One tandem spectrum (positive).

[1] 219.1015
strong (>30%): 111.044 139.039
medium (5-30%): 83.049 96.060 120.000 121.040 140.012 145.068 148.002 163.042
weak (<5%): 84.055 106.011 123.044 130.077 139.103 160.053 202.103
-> Tentatively CC=CC=CC1Cc2cc(O)cc(O)c2O1 or a related isomer (C13H14O3, [M+H]+). It comes off at 2.8 min.
Fragment ions: 139.039: C7H7O3+ loss of C6H8; 111.044: C6H7O2+ loss of C7H8O; 83.049: C5H7O+ loss of C8H8O2
Possible structures for C13H14O3 [M+H]+ (probability): CC=CC=CC1Cc2cc(O)cc(O)c2O1: 0.37; CC=CC=CC1Cc2c(O)cc(O)cc2O1: 0.03; not listed: 0.60

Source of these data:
Instrument: Maxis II HD Bruker q-TOF
This injection: material: (2R)-2-[(1E,3E)-penta-1,3-dienyl]-2,3-dihydro-1-benzofuran-5,7-diol; run type: standard
Study: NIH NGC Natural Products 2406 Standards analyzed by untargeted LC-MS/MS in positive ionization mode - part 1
